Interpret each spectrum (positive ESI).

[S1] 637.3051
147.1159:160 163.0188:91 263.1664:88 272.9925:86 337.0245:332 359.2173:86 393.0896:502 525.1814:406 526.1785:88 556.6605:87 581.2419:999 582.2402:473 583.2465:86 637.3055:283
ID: Neutral losses: C4H8 to 581.2419. Best ion formula, uncertain: C23H46N6NaO13+. A better scan would help confirm this. (p = 0.77). Elutes at 8.7 min.

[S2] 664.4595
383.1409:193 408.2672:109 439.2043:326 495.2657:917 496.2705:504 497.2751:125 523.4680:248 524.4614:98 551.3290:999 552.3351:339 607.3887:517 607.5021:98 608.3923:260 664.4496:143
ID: Neutral losses: C4H8 to 608.3923. Best ion formula, uncertain: C42H64O4P+. The selected precursor is its M+1 isotope peak. (p = 0.79). Elutes at 8.7 min.

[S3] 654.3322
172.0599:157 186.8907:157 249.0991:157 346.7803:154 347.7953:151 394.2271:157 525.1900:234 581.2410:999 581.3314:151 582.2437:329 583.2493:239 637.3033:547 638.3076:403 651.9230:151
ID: Neutral losses: NH3 to 637.3033. Best ion formula, uncertain: C33H54NO8P2+. The call may need more than this one scan. (p = 0.64). Elutes at 8.7 min.
Possible structures for C33H50O8P2 [M+NH4]+ (probability): 30% CC(C)(C)c1ccc(OP2(=O)OCC3(CO2)COP(=O)(Oc2ccc(C(C)(C)C)cc2C(C)(C)C)OC3)c(C(C)(C)C)c1 | 70% none of these

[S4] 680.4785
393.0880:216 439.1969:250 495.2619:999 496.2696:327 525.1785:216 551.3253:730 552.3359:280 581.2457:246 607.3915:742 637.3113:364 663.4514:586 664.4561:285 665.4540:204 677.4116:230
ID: Neutral losses: NH3 to 663.4514. Best ion formula, uncertain: C42H67NO4P+. Elutes at 8.8 min.

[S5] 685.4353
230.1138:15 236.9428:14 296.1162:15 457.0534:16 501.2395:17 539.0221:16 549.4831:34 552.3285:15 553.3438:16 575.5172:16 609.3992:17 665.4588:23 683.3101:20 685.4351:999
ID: Composition C42H63NaO4P+; not identified further. Another ion of the same compound would help confirm this. Elutes at 8.9 min.

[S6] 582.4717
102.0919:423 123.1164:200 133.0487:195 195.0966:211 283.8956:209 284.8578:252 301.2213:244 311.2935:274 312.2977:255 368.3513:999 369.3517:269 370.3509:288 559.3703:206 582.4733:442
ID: Best ion formula, uncertain: C34H64NO6+. Elutes at 9.1 min.

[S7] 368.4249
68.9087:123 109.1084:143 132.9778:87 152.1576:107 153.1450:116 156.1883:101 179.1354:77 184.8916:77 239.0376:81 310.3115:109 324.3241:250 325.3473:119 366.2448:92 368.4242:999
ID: Best ion formula, uncertain: C25H54N+. Elutes at 9.3 min.

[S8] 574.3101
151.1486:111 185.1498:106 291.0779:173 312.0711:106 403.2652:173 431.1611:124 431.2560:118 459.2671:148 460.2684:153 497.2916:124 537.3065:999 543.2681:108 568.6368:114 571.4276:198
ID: Neutral losses: CH5N to 543.2681. Small ions: 151.1486 C11H19+. Formula: undetermined. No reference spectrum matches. Elutes at 9.6 min.

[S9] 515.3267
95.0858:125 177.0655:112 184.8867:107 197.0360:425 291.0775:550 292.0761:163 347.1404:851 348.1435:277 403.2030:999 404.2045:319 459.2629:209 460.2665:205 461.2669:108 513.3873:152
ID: Neutral losses: C4H8 to 459.2629. Ion C31H48O4P+, likely [M+H]+ of C31H47O4P; structure open. (p = 0.82). Elutes at 9.6 min.
Possible structures for C31H47O4P [M+H]+ (probability): 6% CC(=O)CP(=O)(Oc1ccc(C(C)(C)C)cc1C(C)(C)C)Oc1ccc(C(C)(C)C)cc1C(C)(C)C (in silico) | 6% CC(C)(C)c1cc2c(c(C(C)(C)C)c1)OP(=O)(O)Oc1c(cc(C(C)(C)C)cc1C(C)(C)C)CCC2 | 88% none of these

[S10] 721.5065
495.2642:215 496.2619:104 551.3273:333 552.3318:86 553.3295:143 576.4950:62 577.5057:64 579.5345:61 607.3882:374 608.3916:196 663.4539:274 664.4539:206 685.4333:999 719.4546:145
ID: Best ion formula, uncertain: C44H70N2O4P+. Another ion of the same compound would help confirm this. Elutes at 9.7 min.

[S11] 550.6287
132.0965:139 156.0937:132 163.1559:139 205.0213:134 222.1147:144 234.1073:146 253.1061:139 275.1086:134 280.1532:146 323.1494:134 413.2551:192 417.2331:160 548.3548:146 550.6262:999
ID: Best ion formula, uncertain: C38H80N+. Much of the strong signal is not assigned to this ion. Elutes at 9.7 min.

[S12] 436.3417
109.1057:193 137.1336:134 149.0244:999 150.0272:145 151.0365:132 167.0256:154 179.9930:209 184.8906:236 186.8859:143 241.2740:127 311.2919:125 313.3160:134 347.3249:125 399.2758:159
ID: Best ion formula, uncertain: C26H46NO4+. Much of the strong signal is not assigned to this ion. Elutes at 9.8 min.

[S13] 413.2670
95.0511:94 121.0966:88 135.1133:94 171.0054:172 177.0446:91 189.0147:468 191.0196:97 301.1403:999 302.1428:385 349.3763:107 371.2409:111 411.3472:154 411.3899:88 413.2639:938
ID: Tentatively Diisooctyl phthalate, CC(C)CCCCCOC(=O)c1ccccc1C(=O)OCCCCCC(C)C or a related isomer (C24H38O4, [M+Na]+). (p = 0.55). Elutes at 9.8 min.
Possible structures for C24H38O4 [M+Na]+ (probability): 29% Diisooctyl phthalate, CC(C)CCCCCOC(=O)c1ccccc1C(=O)OCCCCCC(C)C | 25% Dioctyl Phthalate, CCCCCCCCOC(=O)c1ccccc1C(=O)OCCCCCCCC | 7% 2-O-(2-ethylhexyl) 1-O-octyl benzene-1,2-dicarboxylate, CCCCCCCCOC(=O)c1ccccc1C(=O)OCC(CC)CCCC | 5% CCCCCCC(C)OC(=O)c1ccccc1C(=O)OC(C)CCCCCC | 34% none of these

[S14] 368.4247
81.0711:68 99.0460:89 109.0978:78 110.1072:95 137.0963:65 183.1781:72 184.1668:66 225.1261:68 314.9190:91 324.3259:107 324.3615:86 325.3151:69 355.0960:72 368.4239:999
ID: Best ion formula, uncertain: C25H54N+. Elutes at 9.9 min.

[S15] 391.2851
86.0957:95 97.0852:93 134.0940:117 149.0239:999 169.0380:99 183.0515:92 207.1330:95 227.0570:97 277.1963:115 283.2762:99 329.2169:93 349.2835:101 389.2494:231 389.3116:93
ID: Best ion formula, uncertain: C24H39O4+. Class: Benzene and substituted derivatives. (p = 0.87). Elutes at 10.0 min.

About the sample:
Organism listed for the study: Homo sapiens
Acquired on: maXis
Study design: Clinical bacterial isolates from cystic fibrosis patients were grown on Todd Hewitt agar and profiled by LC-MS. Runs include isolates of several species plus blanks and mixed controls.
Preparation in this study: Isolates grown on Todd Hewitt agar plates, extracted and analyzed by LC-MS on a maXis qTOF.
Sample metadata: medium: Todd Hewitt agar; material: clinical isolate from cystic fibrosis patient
Title: CF Strains Todd Hewitt Agar
